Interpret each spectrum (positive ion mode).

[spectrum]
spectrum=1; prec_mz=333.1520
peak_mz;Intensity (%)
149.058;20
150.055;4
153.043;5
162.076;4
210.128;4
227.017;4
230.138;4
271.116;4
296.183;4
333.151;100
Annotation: Ion formula probably C18H22NO5+. What was isolated is the M+1 isotope of that ion. Retention time: 2.4 min.

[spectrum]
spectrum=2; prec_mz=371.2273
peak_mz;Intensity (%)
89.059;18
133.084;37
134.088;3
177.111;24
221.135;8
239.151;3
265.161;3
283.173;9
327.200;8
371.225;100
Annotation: Ion formula C16H35O9+; adduct and structure open. A better scan would help confirm this. Retention time: 2.4 min.
Annotated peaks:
- 371.225: C16H35O9+ precursor
- 327.200: C14H31O8+ (loss of C2H4O)
- 283.173: C12H27O7+ (loss of C4H8O2)
- 177.111: C8H17O4+
- 89.059: C4H9O2+

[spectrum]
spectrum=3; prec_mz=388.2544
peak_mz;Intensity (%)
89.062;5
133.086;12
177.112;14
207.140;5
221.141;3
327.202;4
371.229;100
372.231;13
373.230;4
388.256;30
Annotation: Likely Octaethylene glycol, OCCOCCOCCOCCOCCOCCOCCOCCO (C16H34O9, [M+NH4]+). Likely class: Organooxygen compounds. Retention time: 2.4 min.
Annotated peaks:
- 388.256: C16H38NO9+ precursor
- 371.229: C16H35O9+ (loss of NH3)
- 327.202: C14H31O8+ (loss of C2H7NO)
- 177.112: C8H17O4+
- 133.086: C6H13O3+
Ranked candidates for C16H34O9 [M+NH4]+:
- Octaethylene glycol, OCCOCCOCCOCCOCCOCCOCCOCCO, p=89%
- something else, p=11%

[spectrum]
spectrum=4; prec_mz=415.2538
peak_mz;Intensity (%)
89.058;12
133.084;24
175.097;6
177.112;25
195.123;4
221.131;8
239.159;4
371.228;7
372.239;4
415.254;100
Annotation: Likely Nonaethylene glycol, OCCOCCOCCOCCOCCOCCOCCOCCOCCO (C18H38O10, [M+H]+). Retention time: 2.4 min.

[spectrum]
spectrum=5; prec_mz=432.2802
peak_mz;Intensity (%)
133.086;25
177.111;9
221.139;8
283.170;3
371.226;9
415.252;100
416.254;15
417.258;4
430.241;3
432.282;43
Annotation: Likely Nonaethylene glycol, OCCOCCOCCOCCOCCOCCOCCOCCOCCO (C18H38O10, [M+NH4]+). Likely class: Organooxygen compounds. Retention time: 2.4 min.
Annotated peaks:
- 432.282: C18H42NO10+ precursor
- 415.252: C18H39O10+ (loss of NH3)
- 371.226: C16H35O9+ (loss of C2H7NO)
- 221.139: C10H21O5+
- 177.111: C8H17O4+
- 133.086: C6H13O3+
Ranked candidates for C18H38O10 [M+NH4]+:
- Nonaethylene glycol, OCCOCCOCCOCCOCCOCCOCCOCCOCCO, p=83%
- something else, p=17%

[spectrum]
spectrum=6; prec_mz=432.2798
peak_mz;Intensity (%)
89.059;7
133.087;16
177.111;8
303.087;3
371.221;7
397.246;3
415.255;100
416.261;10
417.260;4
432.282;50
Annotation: Likely Nonaethylene glycol, OCCOCCOCCOCCOCCOCCOCCOCCOCCO (C18H38O10, [M+NH4]+). Likely class: Organooxygen compounds. Retention time: 2.4 min.
Annotated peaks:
- 432.282: C18H42NO10+ precursor
- 415.255: C18H39O10+ (loss of NH3)
- 177.111: C8H17O4+
- 133.087: C6H13O3+
- 89.059: C4H9O2+
Ranked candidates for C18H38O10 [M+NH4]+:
- Nonaethylene glycol, OCCOCCOCCOCCOCCOCCOCCOCCOCCO, p=83%
- something else, p=17%

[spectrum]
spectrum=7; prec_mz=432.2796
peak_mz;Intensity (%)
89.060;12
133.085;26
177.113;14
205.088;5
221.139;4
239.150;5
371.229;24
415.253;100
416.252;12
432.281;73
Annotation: Likely Nonaethylene glycol, OCCOCCOCCOCCOCCOCCOCCOCCOCCO (C18H38O10, [M+NH4]+). Likely class: Organooxygen compounds. Retention time: 2.5 min.
Annotated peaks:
- 432.281: C18H42NO10+ precursor
- 415.253: C18H39O10+ (loss of NH3)
- 371.229: C16H35O9+ (loss of C2H7NO)
- 239.150: C10H23O6+
- 221.139: C10H21O5+
- 177.113: C8H17O4+
- 133.085: C6H13O3+
- 89.060: C4H9O2+
Ranked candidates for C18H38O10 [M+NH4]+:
- Nonaethylene glycol, OCCOCCOCCOCCOCCOCCOCCOCCOCCO, p=84%
- something else, p=16%

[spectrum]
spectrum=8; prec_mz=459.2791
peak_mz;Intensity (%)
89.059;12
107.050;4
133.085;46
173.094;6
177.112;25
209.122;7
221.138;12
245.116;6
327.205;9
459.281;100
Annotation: Likely decaethylene glycol, OCCOCCOCCOCCOCCOCCOCCOCCOCCOCCO (C20H42O11, [M+H]+). Likely class: Organooxygen compounds. Retention time: 2.5 min.
Annotated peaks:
- 459.281: C20H43O11+ precursor
- 245.116: C15H17O3+
- 221.138: C10H21O5+
- 177.112: C8H17O4+
- 133.085: C6H13O3+
- 107.050: C7H7O+
- 89.059: C4H9O2+
Ranked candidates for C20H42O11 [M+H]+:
- decaethylene glycol, OCCOCCOCCOCCOCCOCCOCCOCCOCCOCCO, p=83%
- something else, p=17%

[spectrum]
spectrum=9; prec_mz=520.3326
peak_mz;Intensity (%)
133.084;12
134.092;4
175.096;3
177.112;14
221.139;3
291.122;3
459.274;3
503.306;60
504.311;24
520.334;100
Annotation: Likely undecaethylene glycol, OCCOCCOCCOCCOCCOCCOCCOCCOCCOCCOCCO (C22H46O12, [M+NH4]+). A better scan would help confirm this. Retention time: 2.5 min.
Annotated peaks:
- 520.334: C22H50NO12+ precursor
- 503.306: C22H47O12+ (loss of NH3)
- 221.139: C10H21O5+
- 177.112: C8H17O4+
- 175.096: C8H15O4+
Ranked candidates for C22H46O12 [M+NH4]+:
- undecaethylene glycol, OCCOCCOCCOCCOCCOCCOCCOCCOCCOCCOCCO, p=85%
- something else, p=15%

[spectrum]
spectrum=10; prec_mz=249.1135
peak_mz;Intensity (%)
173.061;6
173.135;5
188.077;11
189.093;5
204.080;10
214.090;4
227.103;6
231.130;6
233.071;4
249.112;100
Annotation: Ion formula C14H17O4+; adduct and structure open. A better scan would help confirm this. Retention time: 2.5 min.

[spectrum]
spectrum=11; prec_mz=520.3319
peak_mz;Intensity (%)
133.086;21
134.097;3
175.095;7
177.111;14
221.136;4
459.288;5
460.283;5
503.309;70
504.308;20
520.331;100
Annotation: [M+NH4]+ of C22H46O12; a weak lead is undecaethylene glycol, OCCOCCOCCOCCOCCOCCOCCOCCOCCOCCOCCO or something close to it. Retention time: 2.5 min.
Annotated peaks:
- 520.331: C22H50NO12+ precursor
- 503.309: C22H47O12+ (loss of NH3)
- 177.111: C8H17O4+
- 175.095: C8H15O4+
- 133.086: C6H13O3+
Ranked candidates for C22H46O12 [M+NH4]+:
- undecaethylene glycol, OCCOCCOCCOCCOCCOCCOCCOCCOCCOCCOCCO, p=34%
- something else, p=66%

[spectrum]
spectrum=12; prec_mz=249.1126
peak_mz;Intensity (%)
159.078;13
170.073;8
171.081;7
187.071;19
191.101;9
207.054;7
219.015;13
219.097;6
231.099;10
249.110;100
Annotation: Ion formula probably C14H17O4+. A better scan would help confirm this. Retention time: 2.5 min.

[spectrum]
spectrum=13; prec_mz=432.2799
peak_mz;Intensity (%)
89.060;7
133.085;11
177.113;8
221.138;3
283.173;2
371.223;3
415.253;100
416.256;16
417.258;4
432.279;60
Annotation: Likely Nonaethylene glycol, OCCOCCOCCOCCOCCOCCOCCOCCOCCO (C18H38O10, [M+NH4]+). Likely class: Organooxygen compounds. Retention time: 2.6 min.
Annotated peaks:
- 432.279: C18H42NO10+ precursor
- 415.253: C18H39O10+ (loss of NH3)
- 177.113: C8H17O4+
- 133.085: C6H13O3+
- 89.060: C4H9O2+
Ranked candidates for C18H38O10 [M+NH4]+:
- Nonaethylene glycol, OCCOCCOCCOCCOCCOCCOCCOCCOCCO, p=87%
- something else, p=13%

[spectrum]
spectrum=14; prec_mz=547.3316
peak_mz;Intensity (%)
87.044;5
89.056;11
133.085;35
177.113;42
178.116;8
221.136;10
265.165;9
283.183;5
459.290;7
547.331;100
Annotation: [M+H]+ of C24H50O13; best candidate, uncertain: dodecaethylene glycol, OCCOCCOCCOCCOCCOCCOCCOCCOCCOCCOCCOCCO. Likely class: Organooxygen compounds. Retention time: 2.7 min.
Annotated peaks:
- 547.331: C24H51O13+ precursor
- 265.165: C12H25O6+
- 221.136: C10H21O5+
- 177.113: C8H17O4+
- 133.085: C6H13O3+
- 87.044: C4H7O2+
Ranked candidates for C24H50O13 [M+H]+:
- dodecaethylene glycol, OCCOCCOCCOCCOCCOCCOCCOCCOCCOCCOCCOCCO, p=67%
- something else, p=33%

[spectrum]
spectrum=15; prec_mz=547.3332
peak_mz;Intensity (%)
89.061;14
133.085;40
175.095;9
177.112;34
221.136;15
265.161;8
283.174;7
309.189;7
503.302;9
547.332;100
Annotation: [M+H]+ of C24H50O13; best candidate, uncertain: dodecaethylene glycol, OCCOCCOCCOCCOCCOCCOCCOCCOCCOCCOCCOCCO. Likely class: Organooxygen compounds. Retention time: 2.7 min.
Annotated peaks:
- 547.332: C24H51O13+ precursor
- 503.302: C22H47O12+ (loss of C2H4O)
- 309.189: C14H29O7+
- 283.174: C12H27O7+
- 177.112: C8H17O4+
- 175.095: C8H15O4+
- 133.085: C6H13O3+
- 89.061: C4H9O2+
Ranked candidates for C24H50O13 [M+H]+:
- dodecaethylene glycol, OCCOCCOCCOCCOCCOCCOCCOCCOCCOCCOCCOCCO, p=67%
- something else, p=33%

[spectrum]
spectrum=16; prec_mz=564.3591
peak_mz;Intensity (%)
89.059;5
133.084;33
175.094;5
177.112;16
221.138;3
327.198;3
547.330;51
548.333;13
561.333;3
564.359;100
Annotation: Likely dodecaethylene glycol, OCCOCCOCCOCCOCCOCCOCCOCCOCCOCCOCCOCCO (C24H50O13, [M+NH4]+). Likely class: Organooxygen compounds. Retention time: 2.7 min.
Annotated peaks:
- 564.359: C24H54NO13+ precursor
- 547.330: C24H51O13+ (loss of NH3)
- 221.138: C10H21O5+
- 177.112: C8H17O4+
- 133.084: C6H13O3+
- 89.059: C4H9O2+
Ranked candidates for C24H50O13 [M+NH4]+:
- dodecaethylene glycol, OCCOCCOCCOCCOCCOCCOCCOCCOCCOCCOCCOCCO, p=80%
- something else, p=20%

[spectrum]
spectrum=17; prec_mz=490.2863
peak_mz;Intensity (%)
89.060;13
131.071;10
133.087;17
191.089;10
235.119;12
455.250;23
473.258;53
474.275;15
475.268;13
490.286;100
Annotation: Ion formula probably C20H44NO12+. Another ion of the same compound would help confirm this. Retention time: 2.7 min.
Annotated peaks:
- 490.286: C20H44NO12+ precursor
- 473.258: C20H41O12+ (loss of NH3)
- 455.250: C20H39O11+ (loss of H2O + NH3)
- 133.087: C6H13O3+
- 131.071: C6H11O3+
- 89.060: C4H9O2+

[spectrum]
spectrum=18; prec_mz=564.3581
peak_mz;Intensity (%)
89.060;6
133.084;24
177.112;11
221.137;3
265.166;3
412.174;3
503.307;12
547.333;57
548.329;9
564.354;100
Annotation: Likely dodecaethylene glycol, OCCOCCOCCOCCOCCOCCOCCOCCOCCOCCOCCOCCO (C24H50O13, [M+NH4]+). Likely class: Organooxygen compounds. Retention time: 2.7 min.
Annotated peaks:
- 564.354: C24H54NO13+ precursor
- 548.329: C23H50NO13+ (loss of CH4)
- 547.333: C24H51O13+ (loss of NH3)
- 503.307: C22H47O12+ (loss of C2H7NO)
- 221.137: C10H21O5+
- 177.112: C8H17O4+
- 89.060: C4H9O2+
Ranked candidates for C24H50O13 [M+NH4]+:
- dodecaethylene glycol, OCCOCCOCCOCCOCCOCCOCCOCCOCCOCCOCCOCCO, p=80%
- something else, p=20%

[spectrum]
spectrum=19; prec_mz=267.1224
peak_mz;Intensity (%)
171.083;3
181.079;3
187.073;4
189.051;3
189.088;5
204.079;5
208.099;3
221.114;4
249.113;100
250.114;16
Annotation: Ion formula probably C14H19O5+. A better scan would help confirm this. Retention time: 2.7 min.
Annotated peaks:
- 249.113: C14H17O4+ (loss of H2O)

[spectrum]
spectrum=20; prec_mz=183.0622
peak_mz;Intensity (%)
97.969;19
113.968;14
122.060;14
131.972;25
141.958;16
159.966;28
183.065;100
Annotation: Likely inorganic or metal-containing ion. Retention time: 2.8 min.

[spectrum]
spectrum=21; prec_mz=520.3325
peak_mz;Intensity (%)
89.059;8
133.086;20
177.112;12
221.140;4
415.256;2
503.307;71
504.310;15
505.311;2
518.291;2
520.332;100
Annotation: Likely undecaethylene glycol, OCCOCCOCCOCCOCCOCCOCCOCCOCCOCCOCCO (C22H46O12, [M+NH4]+). Likely class: Organooxygen compounds. Retention time: 2.8 min.
Annotated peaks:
- 520.332: C22H50NO12+ precursor
- 503.307: C22H47O12+ (loss of NH3)
- 177.112: C8H17O4+
- 133.086: C6H13O3+
- 89.059: C4H9O2+
Ranked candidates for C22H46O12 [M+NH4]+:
- undecaethylene glycol, OCCOCCOCCOCCOCCOCCOCCOCCOCCOCCOCCO, p=86%
- something else, p=14%

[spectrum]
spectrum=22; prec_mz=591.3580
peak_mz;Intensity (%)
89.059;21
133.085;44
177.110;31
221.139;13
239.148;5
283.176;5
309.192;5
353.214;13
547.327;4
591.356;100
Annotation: Likely HO-PEG13-OH, OCCOCCOCCOCCOCCOCCOCCOCCOCCOCCOCCOCCOCCO (C26H54O14, [M+H]+). Likely class: Organooxygen compounds. Retention time: 2.8 min.
Annotated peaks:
- 591.356: C26H55O14+ precursor
- 547.327: C24H51O13+ (loss of C2H4O)
- 353.214: C16H33O8+
- 309.192: C14H29O7+
- 283.176: C12H27O7+
- 239.148: C10H23O6+
- 221.139: C10H21O5+
- 133.085: C6H13O3+
- 89.059: C4H9O2+
Ranked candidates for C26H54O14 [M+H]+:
- HO-PEG13-OH, OCCOCCOCCOCCOCCOCCOCCOCCOCCOCCOCCOCCOCCO, p=88%
- something else, p=12%

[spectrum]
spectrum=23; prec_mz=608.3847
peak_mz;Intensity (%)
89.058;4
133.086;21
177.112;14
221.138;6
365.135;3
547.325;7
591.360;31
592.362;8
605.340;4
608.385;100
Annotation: Likely HO-PEG13-OH, OCCOCCOCCOCCOCCOCCOCCOCCOCCOCCOCCOCCOCCO (C26H54O14, [M+NH4]+). Likely class: Organooxygen compounds. Retention time: 2.8 min.
Annotated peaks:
- 608.385: C26H58NO14+ precursor
- 591.360: C26H55O14+ (loss of NH3)
- 221.138: C10H21O5+
- 177.112: C8H17O4+
- 133.086: C6H13O3+
Ranked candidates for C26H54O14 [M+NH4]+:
- HO-PEG13-OH, OCCOCCOCCOCCOCCOCCOCCOCCOCCOCCOCCOCCOCCO, p=81%
- something else, p=19%

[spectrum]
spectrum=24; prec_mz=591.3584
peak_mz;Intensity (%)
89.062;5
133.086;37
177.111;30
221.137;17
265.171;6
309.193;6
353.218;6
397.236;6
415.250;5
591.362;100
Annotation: Likely HO-PEG13-OH, OCCOCCOCCOCCOCCOCCOCCOCCOCCOCCOCCOCCOCCO (C26H54O14, [M+H]+). Likely class: Organooxygen compounds. Retention time: 2.8 min.
Annotated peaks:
- 591.362: C26H55O14+ precursor
- 415.250: C18H39O10+
- 353.218: C16H33O8+
- 309.193: C14H29O7+
- 221.137: C10H21O5+
- 177.111: C8H17O4+
- 133.086: C6H13O3+
Ranked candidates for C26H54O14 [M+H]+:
- HO-PEG13-OH, OCCOCCOCCOCCOCCOCCOCCOCCOCCOCCOCCOCCOCCO, p=83%
- something else, p=17%

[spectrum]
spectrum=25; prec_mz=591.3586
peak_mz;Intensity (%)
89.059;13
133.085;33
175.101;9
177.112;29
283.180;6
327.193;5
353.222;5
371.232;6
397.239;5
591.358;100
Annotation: Likely HO-PEG13-OH, OCCOCCOCCOCCOCCOCCOCCOCCOCCOCCOCCOCCOCCO (C26H54O14, [M+H]+). Likely class: Organooxygen compounds. Retention time: 2.8 min.
Annotated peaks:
- 591.358: C26H55O14+ precursor
- 177.112: C8H17O4+
- 133.085: C6H13O3+
- 89.059: C4H9O2+
Ranked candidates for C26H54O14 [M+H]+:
- HO-PEG13-OH, OCCOCCOCCOCCOCCOCCOCCOCCOCCOCCOCCOCCOCCO, p=83%
- something else, p=17%

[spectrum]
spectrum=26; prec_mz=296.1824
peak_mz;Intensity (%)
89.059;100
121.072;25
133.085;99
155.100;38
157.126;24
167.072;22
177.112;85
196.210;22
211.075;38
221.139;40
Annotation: Ion formula probably C16H26NO4+. A better scan would help confirm this. Retention time: 2.8 min.

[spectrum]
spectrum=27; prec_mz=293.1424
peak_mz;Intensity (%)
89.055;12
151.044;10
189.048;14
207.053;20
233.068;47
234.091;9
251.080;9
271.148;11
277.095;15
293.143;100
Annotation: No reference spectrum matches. No confident formula. Retention time: 2.9 min.

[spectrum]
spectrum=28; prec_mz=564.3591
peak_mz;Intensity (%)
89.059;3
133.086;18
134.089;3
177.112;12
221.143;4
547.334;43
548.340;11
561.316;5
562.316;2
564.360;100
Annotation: Likely dodecaethylene glycol, OCCOCCOCCOCCOCCOCCOCCOCCOCCOCCOCCOCCO (C24H50O13, [M+NH4]+). Likely class: Organooxygen compounds. Retention time: 2.9 min.
Annotated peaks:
- 564.360: C24H54NO13+ precursor
- 547.334: C24H51O13+ (loss of NH3)
- 177.112: C8H17O4+
- 133.086: C6H13O3+
- 89.059: C4H9O2+
Ranked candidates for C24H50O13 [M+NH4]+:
- dodecaethylene glycol, OCCOCCOCCOCCOCCOCCOCCOCCOCCOCCOCCOCCO, p=79%
- something else, p=21%

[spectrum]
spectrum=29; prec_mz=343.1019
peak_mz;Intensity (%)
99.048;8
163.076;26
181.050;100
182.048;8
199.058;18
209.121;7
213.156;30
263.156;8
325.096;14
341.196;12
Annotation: Ion formula probably C15H19O9+. Retention time: 2.9 min.
Annotated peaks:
- 199.058: C9H11O5+
- 181.050: C9H9O4+
- 163.076: C10H11O2+

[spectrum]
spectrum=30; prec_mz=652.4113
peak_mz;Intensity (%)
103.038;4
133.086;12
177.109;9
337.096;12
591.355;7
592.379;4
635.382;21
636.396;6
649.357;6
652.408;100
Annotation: Likely HO-PEG14-OH, OCCOCCOCCOCCOCCOCCOCCOCCOCCOCCOCCOCCOCCOCCO (C28H58O15, [M+NH4]+). A better scan would help confirm this. Retention time: 2.9 min.
Annotated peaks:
- 652.408: C28H62NO15+ precursor
- 635.382: C28H59O15+ (loss of NH3)
- 591.355: C26H55O14+ (loss of C2H7NO)
- 337.096: C9H21O13+
- 133.086: C6H13O3+
- 103.038: C4H7O3+
Ranked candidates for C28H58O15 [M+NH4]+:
- HO-PEG14-OH, OCCOCCOCCOCCOCCOCCOCCOCCOCCOCCOCCOCCOCCOCCO, p=78%
- something else, p=22%

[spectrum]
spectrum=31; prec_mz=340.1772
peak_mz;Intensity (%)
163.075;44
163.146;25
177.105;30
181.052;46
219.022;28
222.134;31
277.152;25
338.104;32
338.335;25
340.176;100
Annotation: Ion formula probably C14H30NO6S+. A better scan would help confirm this. Retention time: 2.9 min.
Annotated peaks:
- 340.176: C14H30NO6S+ precursor
- 222.134: C9H20NO5+
- 181.052: C6H13O4S+
- 163.075: C10H11O2+

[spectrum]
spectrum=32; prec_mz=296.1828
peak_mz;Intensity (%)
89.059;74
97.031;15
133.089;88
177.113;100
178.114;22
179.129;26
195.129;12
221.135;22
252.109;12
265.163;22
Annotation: Ion formula probably C16H26NO4+. A better scan would help confirm this. Retention time: 2.9 min.
Annotated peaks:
- 179.129: C8H19O4+

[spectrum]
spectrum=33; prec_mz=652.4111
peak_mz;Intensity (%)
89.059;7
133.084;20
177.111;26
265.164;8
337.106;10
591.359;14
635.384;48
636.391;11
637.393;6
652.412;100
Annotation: Likely HO-PEG14-OH, OCCOCCOCCOCCOCCOCCOCCOCCOCCOCCOCCOCCOCCOCCO (C28H58O15, [M+NH4]+). Likely class: Organooxygen compounds. Retention time: 2.9 min.
Annotated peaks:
- 652.412: C28H62NO15+ precursor
- 635.384: C28H59O15+ (loss of NH3)
- 591.359: C26H55O14+ (loss of C2H7NO)
- 265.164: C12H25O6+
- 177.111: C8H17O4+
- 89.059: C4H9O2+
Ranked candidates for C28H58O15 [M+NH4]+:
- HO-PEG14-OH, OCCOCCOCCOCCOCCOCCOCCOCCOCCOCCOCCOCCOCCOCCO, p=79%
- something else, p=21%

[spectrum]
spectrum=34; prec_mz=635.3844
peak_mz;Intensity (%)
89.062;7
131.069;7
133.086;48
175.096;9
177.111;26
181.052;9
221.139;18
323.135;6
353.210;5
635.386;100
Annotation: Likely HO-PEG14-OH, OCCOCCOCCOCCOCCOCCOCCOCCOCCOCCOCCOCCOCCOCCO (C28H58O15, [M+H]+). Likely class: Organooxygen compounds. Retention time: 2.9 min.
Annotated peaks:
- 635.386: C28H59O15+ precursor
- 323.135: C13H23O9+
- 221.139: C10H21O5+
- 177.111: C8H17O4+
- 175.096: C8H15O4+
- 133.086: C6H13O3+
- 131.069: C6H11O3+
Ranked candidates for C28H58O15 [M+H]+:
- HO-PEG14-OH, OCCOCCOCCOCCOCCOCCOCCOCCOCCOCCOCCOCCOCCOCCO, p=83%
- something else, p=17%

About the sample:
Sample origin: Homo sapiens
Instrument: maXis
Preparation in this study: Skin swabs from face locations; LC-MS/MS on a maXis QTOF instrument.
Time: day 1, 8 hours after first use
Treatment: Colgate facial cleanser
Material: facial skin swab
Study: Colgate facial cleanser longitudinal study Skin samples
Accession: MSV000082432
